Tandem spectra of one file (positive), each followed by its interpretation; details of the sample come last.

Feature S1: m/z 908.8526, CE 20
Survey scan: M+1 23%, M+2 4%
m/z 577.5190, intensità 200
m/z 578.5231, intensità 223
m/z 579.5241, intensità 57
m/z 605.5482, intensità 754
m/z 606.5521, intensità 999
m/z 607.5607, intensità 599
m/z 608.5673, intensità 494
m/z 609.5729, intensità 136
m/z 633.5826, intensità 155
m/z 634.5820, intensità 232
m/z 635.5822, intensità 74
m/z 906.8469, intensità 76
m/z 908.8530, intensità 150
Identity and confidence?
The ion is C57H112NO6+. The selected precursor is its M+2 isotope peak. Retention 608 s.

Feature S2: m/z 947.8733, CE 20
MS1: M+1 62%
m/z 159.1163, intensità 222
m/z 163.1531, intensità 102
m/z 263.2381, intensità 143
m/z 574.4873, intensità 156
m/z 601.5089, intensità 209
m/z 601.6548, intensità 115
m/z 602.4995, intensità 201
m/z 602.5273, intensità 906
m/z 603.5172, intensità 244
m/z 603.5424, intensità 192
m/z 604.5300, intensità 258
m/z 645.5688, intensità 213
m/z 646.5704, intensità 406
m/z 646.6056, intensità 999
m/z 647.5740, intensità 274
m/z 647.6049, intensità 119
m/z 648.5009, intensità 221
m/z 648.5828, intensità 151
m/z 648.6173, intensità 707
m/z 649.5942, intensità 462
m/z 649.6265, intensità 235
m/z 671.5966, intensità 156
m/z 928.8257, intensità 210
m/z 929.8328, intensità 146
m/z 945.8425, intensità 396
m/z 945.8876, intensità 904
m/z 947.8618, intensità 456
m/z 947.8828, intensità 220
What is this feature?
The ion is C59H115N2O6+. This ion alone may not settle the call. Retention 609 s.

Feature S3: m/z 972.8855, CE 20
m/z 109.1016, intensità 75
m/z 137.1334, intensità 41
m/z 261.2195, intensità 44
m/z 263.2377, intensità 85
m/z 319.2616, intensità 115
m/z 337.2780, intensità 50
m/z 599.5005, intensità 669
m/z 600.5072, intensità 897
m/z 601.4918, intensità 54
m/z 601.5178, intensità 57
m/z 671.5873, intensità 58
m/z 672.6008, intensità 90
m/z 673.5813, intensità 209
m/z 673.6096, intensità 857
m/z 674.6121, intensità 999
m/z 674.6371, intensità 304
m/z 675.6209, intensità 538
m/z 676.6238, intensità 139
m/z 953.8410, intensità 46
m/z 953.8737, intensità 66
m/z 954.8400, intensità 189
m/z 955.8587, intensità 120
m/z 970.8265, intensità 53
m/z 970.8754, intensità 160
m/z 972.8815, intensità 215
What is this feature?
The ion is C62H116NO6+. The selected precursor is its M+2 isotope peak. (p = 0.94). Retention 614 s.

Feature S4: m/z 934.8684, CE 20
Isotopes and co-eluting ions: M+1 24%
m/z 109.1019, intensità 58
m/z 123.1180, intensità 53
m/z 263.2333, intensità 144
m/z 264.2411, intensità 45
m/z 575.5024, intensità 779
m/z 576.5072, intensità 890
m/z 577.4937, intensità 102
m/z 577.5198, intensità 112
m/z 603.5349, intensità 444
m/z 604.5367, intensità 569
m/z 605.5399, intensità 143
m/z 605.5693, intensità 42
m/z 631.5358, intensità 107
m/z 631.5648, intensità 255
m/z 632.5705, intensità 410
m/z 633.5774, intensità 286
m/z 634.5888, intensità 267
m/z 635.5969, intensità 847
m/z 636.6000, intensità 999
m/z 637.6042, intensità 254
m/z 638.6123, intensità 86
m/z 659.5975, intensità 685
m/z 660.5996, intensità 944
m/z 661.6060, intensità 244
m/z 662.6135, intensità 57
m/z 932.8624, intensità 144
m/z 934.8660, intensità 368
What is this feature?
The ion is C59H114NO6+. The selected precursor is its M+2 isotope peak. Retention 616 s.

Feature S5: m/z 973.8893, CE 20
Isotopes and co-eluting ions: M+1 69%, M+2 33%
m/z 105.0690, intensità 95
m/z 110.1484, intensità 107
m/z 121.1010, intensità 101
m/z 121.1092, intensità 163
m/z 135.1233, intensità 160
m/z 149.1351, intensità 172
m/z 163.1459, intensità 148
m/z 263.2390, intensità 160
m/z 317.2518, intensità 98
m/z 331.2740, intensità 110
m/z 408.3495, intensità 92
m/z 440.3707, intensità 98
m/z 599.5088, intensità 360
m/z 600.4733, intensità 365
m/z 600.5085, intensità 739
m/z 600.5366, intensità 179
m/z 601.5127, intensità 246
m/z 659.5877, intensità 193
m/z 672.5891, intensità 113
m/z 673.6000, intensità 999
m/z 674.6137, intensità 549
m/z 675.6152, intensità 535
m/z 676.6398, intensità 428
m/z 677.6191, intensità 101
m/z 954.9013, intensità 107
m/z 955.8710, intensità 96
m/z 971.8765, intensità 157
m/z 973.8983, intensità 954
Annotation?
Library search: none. No confident formula. By mass alone: 121.1010 C9H13+, 105.0690 C8H9+. Retention 619 s.

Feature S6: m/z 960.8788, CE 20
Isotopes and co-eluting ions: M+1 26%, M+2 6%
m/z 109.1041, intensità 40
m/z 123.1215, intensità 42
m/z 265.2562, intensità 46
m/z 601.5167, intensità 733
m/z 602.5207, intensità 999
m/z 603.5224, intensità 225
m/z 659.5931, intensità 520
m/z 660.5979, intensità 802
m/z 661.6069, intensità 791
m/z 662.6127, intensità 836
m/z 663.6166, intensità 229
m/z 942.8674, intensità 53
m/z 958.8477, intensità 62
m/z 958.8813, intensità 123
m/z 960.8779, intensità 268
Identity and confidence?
Tentative composition C61H116NO6+. The selected precursor is its M+2 isotope peak. Retention 621 s.

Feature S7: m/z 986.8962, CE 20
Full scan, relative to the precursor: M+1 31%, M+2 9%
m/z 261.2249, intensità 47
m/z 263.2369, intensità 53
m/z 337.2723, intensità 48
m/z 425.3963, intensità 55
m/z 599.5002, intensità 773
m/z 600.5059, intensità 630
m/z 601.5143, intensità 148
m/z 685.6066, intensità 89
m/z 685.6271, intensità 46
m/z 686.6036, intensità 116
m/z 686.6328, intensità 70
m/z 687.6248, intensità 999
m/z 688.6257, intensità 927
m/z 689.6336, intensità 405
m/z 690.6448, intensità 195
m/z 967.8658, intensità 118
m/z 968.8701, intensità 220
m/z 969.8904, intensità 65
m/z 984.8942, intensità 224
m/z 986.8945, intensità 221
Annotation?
The ion is C63H118NO6+. Likely class: Glycerolipids. The selected precursor is its M+2 isotope peak. (p = 0.90). Retention 629 s.

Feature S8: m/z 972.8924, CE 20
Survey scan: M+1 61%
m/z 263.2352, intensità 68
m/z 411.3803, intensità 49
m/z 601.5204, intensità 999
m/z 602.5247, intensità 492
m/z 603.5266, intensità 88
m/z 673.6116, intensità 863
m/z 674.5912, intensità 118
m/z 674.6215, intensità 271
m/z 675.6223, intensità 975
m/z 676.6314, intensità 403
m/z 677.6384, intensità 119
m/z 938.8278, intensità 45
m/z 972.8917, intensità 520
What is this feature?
Tentative composition C62H118NO6+. Retention 635 s.
Peak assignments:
972.8917 C62H118NO6+ (precursor)
674.6215 C44H82O4+•
673.6116 C44H81O4+
601.5204 C39H69O4+

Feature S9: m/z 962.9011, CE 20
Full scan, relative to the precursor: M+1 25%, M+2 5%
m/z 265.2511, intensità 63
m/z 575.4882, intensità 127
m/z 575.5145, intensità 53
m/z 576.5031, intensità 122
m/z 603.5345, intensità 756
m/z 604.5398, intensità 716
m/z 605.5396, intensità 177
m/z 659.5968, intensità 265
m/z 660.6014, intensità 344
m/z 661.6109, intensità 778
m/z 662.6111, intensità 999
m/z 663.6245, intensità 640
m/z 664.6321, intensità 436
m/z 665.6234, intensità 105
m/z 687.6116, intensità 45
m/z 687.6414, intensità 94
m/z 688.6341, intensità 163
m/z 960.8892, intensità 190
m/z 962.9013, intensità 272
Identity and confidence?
The ion is C61H118NO6+. The selected precursor is its M+2 isotope peak. (p = 0.97). Retention 645 s.

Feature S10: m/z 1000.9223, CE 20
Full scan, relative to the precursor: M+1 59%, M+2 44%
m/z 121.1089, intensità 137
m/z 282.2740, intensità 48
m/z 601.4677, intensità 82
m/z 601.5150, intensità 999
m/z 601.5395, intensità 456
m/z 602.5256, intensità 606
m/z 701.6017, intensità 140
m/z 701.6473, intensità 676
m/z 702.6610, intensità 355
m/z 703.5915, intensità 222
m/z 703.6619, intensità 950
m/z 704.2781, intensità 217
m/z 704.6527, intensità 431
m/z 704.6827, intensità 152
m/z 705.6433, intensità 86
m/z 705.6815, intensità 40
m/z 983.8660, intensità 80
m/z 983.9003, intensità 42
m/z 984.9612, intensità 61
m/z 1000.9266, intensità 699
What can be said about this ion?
The ion is C64H122NO6+. (p = 1.00). Retention 666 s.
Peak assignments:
1000.9266 C64H122NO6+ (precursor)
983.9003 C64H119O6+
705.6433 C45H85O5+
704.6527 C45H86NO4+
703.6619 C46H87O4+
702.6610 C42H88NO6+
701.6473 C46H85O4+
602.5256 C39H70O4+•
601.5395 C36H73O6+

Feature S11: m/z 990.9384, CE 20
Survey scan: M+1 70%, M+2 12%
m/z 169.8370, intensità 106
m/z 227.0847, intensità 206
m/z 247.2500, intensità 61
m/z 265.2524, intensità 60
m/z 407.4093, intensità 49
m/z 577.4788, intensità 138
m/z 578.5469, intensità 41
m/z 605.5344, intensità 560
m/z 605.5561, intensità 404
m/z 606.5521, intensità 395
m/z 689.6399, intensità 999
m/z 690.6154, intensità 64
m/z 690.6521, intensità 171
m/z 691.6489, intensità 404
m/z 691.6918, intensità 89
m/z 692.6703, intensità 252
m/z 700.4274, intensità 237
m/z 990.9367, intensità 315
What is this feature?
Tentative composition C63H124NO6+. This scan alone may not settle the call. Retention 706 s.

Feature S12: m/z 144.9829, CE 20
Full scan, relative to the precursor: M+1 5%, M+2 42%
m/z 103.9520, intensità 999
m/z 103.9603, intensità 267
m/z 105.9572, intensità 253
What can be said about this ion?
Tentative composition C5H2N2NaS+. This scan alone may not settle the call. Much of the strong signal is not assigned to this ion. Retention 788 s.

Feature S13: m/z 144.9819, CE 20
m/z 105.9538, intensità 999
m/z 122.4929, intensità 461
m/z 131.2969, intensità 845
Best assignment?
Tentative composition C5H2N2NaS+. This scan alone may not settle the call. Much of the strong signal is not assigned to this ion. Retention 789 s.

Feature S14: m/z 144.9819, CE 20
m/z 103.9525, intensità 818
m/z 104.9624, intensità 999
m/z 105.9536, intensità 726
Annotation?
Tentative composition C5H2N2NaS+. This scan alone may not settle the call. Much of the strong signal is not assigned to this ion. Retention 789 s.

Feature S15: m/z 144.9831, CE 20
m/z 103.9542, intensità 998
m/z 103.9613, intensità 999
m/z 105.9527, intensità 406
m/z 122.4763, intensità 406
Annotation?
Tentative composition C5H2N2NaS+. This scan alone may not settle the call. Much of the strong signal is not assigned to this ion. Retention 789 s.

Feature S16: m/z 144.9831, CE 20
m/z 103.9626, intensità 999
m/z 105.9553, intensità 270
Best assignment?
Tentative composition C5H2N2NaS+. This scan alone may not settle the call. Much of the strong signal is not assigned to this ion. Retention 790 s.

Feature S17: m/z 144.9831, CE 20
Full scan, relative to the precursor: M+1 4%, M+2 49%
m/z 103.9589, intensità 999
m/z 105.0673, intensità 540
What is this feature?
Tentative composition C5H2N2NaS+. This scan alone may not settle the call. Much of the strong signal is not assigned to this ion. Retention 791 s.

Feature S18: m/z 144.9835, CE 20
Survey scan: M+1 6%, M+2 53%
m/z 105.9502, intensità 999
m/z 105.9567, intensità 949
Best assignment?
Tentative composition C5H2N2NaS+. This scan alone may not settle the call. Much of the strong signal is not assigned to this ion. Retention 791 s.

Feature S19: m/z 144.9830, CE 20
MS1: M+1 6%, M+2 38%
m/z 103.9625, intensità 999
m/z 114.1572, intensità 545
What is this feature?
Tentative composition C5H2N2NaS+. This scan alone may not settle the call. Much of the strong signal is not assigned to this ion. Retention 792 s.

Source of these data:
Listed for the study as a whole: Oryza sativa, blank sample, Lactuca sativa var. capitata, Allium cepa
Acquired on: Waters Xevo G2 Q-Tof
Run details: tissue: seed; cultivar: Masshokutou; biomaterial provider: NARO Genebank
Title: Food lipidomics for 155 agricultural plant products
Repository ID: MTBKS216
